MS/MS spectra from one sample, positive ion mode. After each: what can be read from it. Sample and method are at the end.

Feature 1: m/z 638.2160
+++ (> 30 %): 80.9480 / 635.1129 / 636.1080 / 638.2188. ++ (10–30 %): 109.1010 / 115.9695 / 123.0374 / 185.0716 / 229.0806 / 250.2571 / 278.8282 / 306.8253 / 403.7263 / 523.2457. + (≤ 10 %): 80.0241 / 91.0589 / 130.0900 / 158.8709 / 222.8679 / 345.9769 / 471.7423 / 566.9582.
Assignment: No formula scored well. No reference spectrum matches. RT 866 s.

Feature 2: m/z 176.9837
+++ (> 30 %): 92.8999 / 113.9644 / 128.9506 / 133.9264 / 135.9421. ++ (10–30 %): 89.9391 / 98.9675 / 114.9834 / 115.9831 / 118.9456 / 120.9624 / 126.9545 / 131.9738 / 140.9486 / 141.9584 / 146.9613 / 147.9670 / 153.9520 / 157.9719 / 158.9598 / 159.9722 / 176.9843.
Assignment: Reads as inorganic or metal-containing ion. Confidence 0.65. RT 900 s.

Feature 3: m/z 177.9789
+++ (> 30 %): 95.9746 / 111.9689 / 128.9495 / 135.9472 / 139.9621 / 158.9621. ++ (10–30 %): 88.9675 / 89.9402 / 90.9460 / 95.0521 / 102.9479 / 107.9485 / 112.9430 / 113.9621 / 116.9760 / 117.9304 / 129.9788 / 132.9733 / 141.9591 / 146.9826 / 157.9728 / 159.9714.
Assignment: Reads as inorganic or metal-containing ion. Confidence 0.65. RT 898 s.

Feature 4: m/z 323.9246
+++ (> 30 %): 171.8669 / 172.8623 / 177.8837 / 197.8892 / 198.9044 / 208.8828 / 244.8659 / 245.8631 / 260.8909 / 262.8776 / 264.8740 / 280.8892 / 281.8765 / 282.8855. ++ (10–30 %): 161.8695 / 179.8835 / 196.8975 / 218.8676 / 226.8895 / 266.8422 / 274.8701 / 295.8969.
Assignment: Reads as inorganic or metal-containing ion. Confidence 0.65. RT 900 s.

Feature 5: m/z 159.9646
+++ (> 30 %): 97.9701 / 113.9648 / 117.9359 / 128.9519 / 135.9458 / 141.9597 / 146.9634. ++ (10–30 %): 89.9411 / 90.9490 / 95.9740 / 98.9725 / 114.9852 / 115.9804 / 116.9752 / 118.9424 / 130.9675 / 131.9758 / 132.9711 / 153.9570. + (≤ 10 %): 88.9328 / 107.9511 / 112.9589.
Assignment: Reads as inorganic or metal-containing ion. Confidence 0.65. RT 901 s.

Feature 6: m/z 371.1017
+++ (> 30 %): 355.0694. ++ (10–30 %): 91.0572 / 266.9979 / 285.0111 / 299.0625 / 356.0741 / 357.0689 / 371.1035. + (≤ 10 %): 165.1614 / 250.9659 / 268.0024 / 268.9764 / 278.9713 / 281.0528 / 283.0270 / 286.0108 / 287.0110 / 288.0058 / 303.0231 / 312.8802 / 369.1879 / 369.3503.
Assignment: Reads as siloxane background ion. Confidence 0.95. RT 830 s.

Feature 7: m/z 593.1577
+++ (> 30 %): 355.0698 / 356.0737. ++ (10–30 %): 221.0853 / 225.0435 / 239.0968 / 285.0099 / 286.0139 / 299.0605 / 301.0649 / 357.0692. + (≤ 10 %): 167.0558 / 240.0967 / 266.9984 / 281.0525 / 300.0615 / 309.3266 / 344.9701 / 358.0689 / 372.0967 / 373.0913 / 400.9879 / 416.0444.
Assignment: Reads as siloxane background ion. A better scan would help confirm this. Confidence 0.93. RT 869 s.

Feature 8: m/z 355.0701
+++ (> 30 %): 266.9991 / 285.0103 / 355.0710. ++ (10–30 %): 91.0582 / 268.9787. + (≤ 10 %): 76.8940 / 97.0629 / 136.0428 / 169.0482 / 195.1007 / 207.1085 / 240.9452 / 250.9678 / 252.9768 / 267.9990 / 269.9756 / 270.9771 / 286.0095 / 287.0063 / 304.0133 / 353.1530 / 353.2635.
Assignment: Reads as siloxane background ion. Confidence 0.95. RT 835 s.

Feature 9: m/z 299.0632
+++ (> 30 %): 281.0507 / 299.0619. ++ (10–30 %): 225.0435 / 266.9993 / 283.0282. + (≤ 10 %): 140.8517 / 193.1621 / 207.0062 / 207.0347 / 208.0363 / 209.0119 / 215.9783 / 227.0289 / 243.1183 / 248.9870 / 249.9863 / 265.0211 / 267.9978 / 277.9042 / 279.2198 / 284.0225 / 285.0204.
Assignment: Ion formula probably C20H12OP+. May be an in-source fragment. RT 820 s.

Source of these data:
MS platform: maXis 4G
Run type: blank
Title: Nobel twin study blood plasma
